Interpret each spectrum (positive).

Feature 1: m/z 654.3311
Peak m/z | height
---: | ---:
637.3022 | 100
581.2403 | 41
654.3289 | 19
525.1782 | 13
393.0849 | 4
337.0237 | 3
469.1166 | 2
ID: Tentatively CC(C)(C)c1ccc(OP2(=O)OCC3(CO2)COP(=O)(Oc2ccc(C(C)(C)C)cc2C(C)(C)C)OC3)c(C(C)(C)C)c1 (C33H50O8P2, [M+NH4]+). Observed at 160 s.
Chance of each structure for C33H50O8P2 [M+NH4]+: CC(C)(C)c1ccc(OP2(=O)OCC3(CO2)COP(=O)(Oc2ccc(C(C)(C)C)cc2C(C)(C)C)OC3)c(C(C)(C)C)c1, p=63%; none of these, p=37%

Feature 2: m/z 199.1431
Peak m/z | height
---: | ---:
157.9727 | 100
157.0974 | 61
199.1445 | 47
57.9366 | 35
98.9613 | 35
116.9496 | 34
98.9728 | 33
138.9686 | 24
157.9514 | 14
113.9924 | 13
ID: Losses from the precursor: C3H6 to 157.0974. Observed at 90 s.

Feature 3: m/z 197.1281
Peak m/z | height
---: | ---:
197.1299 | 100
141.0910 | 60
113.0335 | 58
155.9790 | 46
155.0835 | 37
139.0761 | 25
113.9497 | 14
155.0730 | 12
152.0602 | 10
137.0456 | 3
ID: Tentative composition C10H17N2O2+. This scan alone may not settle the call. Observed at 172 s.

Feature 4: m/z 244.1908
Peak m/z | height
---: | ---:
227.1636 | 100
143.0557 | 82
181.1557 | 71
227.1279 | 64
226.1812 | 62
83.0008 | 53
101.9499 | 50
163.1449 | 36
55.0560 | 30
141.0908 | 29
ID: Losses from the precursor: NH3 to 227.1636, H2O to 226.1812. Observed at 201 s.

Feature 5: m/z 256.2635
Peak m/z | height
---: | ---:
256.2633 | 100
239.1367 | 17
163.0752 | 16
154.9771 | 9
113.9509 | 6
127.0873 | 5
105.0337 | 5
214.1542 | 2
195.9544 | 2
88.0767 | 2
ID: Tentative composition C16H34NO+. This spectrum alone may not be enough to confirm it. Observed at 151 s.

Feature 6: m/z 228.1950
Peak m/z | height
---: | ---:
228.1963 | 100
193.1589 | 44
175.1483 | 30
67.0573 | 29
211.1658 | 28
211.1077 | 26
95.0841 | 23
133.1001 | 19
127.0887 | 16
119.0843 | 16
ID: Losses from the precursor: H2O + NH3 to 193.1589. Observed at 201 s.

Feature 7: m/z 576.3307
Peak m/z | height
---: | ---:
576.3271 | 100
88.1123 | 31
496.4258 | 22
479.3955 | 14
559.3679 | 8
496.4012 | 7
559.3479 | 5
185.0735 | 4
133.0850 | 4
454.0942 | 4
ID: Small ions: 88.1123 C5H14N+. Observed at 94 s.

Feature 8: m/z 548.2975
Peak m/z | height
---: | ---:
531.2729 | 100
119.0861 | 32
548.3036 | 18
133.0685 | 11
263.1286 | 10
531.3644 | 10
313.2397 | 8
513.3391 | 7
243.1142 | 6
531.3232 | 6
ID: Losses from the precursor: NH3 to 531.2729. Ion C33H42NO6+, likely [M+NH4]+ of C33H38O6; structure open. Observed at 136 s.

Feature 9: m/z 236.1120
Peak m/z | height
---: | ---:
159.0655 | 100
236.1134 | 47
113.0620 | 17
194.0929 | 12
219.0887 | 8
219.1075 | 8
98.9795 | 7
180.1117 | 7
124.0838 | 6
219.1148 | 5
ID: Likely triacetin, CC(=O)OCC(COC(C)=O)OC(C)=O (C9H14O6, [M+NH4]+). This scan alone may not settle the call. Observed at 173 s.
Chance of each structure for C9H14O6 [M+NH4]+: triacetin, CC(=O)OCC(COC(C)=O)OC(C)=O, p=75%; none of these, p=25%

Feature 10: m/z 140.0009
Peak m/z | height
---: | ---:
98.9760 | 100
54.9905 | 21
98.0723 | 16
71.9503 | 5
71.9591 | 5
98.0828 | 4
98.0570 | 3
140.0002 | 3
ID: Reads as inorganic or metal-containing ion. Observed at 89 s.

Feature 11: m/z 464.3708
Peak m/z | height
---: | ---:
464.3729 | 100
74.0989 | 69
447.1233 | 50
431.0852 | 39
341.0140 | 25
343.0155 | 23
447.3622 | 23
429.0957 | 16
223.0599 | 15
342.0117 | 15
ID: Tentative composition C28H50NO4+. This scan alone may not settle the call. Some main peaks are unassigned, so the spectrum may be mixed. Observed at 211 s.

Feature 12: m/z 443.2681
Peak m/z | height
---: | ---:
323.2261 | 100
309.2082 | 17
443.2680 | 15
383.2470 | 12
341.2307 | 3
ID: Losses from the precursor: C2H4O2 to 383.2470. Formula candidates: C29H35N2O2+ (score 0.36, explains 86%). Observed at 197 s.

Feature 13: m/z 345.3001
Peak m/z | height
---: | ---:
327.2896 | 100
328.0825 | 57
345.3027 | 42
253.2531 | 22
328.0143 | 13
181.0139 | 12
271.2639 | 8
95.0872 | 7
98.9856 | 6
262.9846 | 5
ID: Losses from the precursor: H2O to 327.2896. Ion C20H41O4+, likely [M+H]+ of C20H40O4; structure open. This scan alone may not settle the call. Observed at 192 s.

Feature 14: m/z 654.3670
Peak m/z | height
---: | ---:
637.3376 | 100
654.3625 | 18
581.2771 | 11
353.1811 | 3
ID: Formula candidates: C34H56NO9S+ (score 0.36, explains 95%). Observed at 208 s.

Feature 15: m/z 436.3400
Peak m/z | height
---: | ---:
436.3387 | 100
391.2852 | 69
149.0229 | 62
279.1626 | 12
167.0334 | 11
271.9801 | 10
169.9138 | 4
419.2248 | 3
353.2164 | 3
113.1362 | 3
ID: Tentative composition C26H46NO4+. This scan alone may not settle the call. Observed at 214 s.
Chance of each structure for C26H42O4 [M+NH4]+: 2-octadecoxycarbonylbenzoic acid, CCCCCCCCCCCCCCCCCCOC(=O)c1ccccc1C(=O)O, p=11%; Dinonyl phthalate, CCCCCCCCCOC(=O)c1ccccc1C(=O)OCCCCCCCCC, p=10%; Octyl decyl phthalate, CCCCCCCCCCOC(=O)c1ccccc1C(=O)OCCCCCCCC, p=5%; 1-O-heptyl 2-O-undecyl benzene-1,2-dicarboxylate, CCCCCCCCCCCOC(=O)c1ccccc1C(=O)OCCCCCCC, p=3%; none of these, p=71%

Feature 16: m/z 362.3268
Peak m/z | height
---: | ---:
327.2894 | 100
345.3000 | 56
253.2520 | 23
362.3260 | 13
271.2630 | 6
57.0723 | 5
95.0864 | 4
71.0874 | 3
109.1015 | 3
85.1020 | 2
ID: Losses from the precursor: NH3 to 345.3000, H2O + NH3 to 327.2894. Likely the lipid MG 17:0 (C20H40O4, [M+NH4]+). Observed at 194 s.

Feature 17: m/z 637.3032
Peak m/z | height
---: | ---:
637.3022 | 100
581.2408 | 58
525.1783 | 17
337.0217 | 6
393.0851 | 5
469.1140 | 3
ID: Losses from the precursor: C4H8 to 581.2408. Tentative composition C33H51O8P2+. This ion alone may not settle the call. Observed at 160 s.

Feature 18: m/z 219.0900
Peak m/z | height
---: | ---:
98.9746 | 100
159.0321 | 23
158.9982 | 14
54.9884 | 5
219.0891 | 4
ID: Reads as metal adduct ion. Observed at 117 s.

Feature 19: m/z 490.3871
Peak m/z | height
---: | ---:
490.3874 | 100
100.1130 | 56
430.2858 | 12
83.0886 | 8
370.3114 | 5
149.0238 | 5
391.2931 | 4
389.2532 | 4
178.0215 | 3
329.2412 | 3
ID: Tentative composition C30H52NO4+. This scan alone may not settle the call. Observed at 195 s.

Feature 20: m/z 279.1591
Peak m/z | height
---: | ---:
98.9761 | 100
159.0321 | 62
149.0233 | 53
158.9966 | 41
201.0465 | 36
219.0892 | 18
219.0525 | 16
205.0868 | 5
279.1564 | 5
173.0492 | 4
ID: Probably not a sample metabolite as such: calcium adduct ion, CaC10H27N2O4+. Observed at 213 s.

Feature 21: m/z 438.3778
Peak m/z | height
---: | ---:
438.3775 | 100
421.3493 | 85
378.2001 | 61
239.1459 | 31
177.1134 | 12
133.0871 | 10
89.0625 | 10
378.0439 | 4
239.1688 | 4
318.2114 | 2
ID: Tentative composition C23H52NO6+. This scan alone may not settle the call. Observed at 135 s.

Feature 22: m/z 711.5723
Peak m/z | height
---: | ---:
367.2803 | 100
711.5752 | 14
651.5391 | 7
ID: Likely the lipid MG 17:0 (C20H40O4, [2M+Na]+). This ion alone may not settle the call. Observed at 195 s.

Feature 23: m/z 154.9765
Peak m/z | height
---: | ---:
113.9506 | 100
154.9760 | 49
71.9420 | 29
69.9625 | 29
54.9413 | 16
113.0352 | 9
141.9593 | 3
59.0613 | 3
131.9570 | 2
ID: Reads as inorganic or metal-containing ion. Observed at 89 s.

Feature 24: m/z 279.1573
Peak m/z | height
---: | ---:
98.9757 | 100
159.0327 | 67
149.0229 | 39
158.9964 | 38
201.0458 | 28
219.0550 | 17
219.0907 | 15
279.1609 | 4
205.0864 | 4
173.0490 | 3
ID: Probably not a sample metabolite as such: calcium adduct ion, CaC10H27N2O4+. Observed at 97 s.

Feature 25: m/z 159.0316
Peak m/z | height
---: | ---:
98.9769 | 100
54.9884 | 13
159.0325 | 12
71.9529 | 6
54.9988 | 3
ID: Reads as inorganic or metal-containing ion. Observed at 110 s.

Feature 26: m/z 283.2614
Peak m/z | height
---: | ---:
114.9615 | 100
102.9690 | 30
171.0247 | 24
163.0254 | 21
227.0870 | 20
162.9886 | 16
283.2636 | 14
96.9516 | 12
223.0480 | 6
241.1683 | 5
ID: Tentative composition C18H35O2+. Some main peaks are unassigned, so the spectrum may be mixed. Observed at 189 s.

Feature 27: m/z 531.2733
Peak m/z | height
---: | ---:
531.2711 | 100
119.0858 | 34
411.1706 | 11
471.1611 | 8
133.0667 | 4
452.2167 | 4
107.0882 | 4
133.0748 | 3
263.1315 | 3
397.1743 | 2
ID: Tentative composition C33H39O6+. This ion alone may not settle the call. Observed at 135 s.

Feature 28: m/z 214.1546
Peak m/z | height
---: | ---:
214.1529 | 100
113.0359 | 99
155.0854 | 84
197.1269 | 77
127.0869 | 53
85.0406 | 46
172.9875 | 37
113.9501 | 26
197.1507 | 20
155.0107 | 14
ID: Small ions: 85.0406 C3H5N2O+. Observed at 173 s.

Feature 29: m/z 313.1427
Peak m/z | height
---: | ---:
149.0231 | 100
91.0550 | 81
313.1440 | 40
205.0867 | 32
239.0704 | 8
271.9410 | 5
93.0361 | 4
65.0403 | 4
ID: Likely Benzyl butyl phthalate, CCCCOC(=O)c1ccccc1C(=O)OCc1ccccc1 or a close isomer (C19H20O4, [M+H]+). Observed at 98 s.
Chance of each structure for C19H20O4 [M+H]+: Benzyl butyl phthalate, CCCCOC(=O)c1ccccc1C(=O)OCc1ccccc1, p=45%; none of these, p=55%

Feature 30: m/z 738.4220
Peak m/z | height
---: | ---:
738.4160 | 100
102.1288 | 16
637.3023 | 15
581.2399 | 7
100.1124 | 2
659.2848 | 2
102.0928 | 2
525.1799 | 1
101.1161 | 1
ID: Small ions: 102.1288 C6H16N+, 100.1124 C6H14N+. Observed at 162 s.

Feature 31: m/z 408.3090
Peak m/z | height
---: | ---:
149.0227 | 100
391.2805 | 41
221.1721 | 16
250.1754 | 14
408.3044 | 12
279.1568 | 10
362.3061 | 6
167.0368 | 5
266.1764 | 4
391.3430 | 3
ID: Ion C24H42NO4+, likely [M+NH4]+ of C24H38O4; structure open. Class: Benzene and substituted derivatives. Observed at 202 s.
Chance of each structure for C24H38O4 [M+NH4]+: Bis(2-ethylhexyl) terephthalate, CCCCC(CC)COC(=O)c1ccc(C(=O)OCC(CC)CCCC)cc1, p=30%; bis(2-ethylhexyl) benzene-1,3-dicarboxylate, CCCCC(CC)COC(=O)c1cccc(C(=O)OCC(CC)CCCC)c1, p=9%; dioctyl benzene-1,4-dicarboxylate, CCCCCCCCOC(=O)c1ccc(C(=O)OCCCCCCCC)cc1, p=6%; bis(6-methylheptyl) benzene-1,3-dicarboxylate, CC(C)CCCCCOC(=O)c1cccc(C(=O)OCCCCCC(C)C)c1, p=4%; dioctyl benzene-1,3-dicarboxylate, CCCCCCCCOC(=O)c1cccc(C(=O)OCCCCCCCC)c1, p=4%; none of these, p=47%

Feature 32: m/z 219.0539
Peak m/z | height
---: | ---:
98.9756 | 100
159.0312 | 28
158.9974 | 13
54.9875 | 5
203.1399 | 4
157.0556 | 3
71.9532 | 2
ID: Reads as metal adduct ion. Observed at 107 s.

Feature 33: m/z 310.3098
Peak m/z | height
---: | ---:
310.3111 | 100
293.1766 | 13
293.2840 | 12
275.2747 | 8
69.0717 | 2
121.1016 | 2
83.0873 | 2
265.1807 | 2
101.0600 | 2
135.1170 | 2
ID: Losses from the precursor: NH3 to 293.2840, H2O + NH3 to 275.2747. Composition C20H40NO+; not identified further. Observed at 217 s.

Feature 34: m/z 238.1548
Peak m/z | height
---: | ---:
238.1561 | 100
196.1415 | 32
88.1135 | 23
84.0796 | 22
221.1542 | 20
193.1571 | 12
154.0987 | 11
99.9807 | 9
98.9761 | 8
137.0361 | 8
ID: No annotation. Observed at 95 s.

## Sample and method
Species: Homo sapiens
Material: plasma
Data set: Metabolomics Workbench ST000708 - GNPS - Metabolic effects of weight reduction of very low energy diet vs dietary counseling
Keywords: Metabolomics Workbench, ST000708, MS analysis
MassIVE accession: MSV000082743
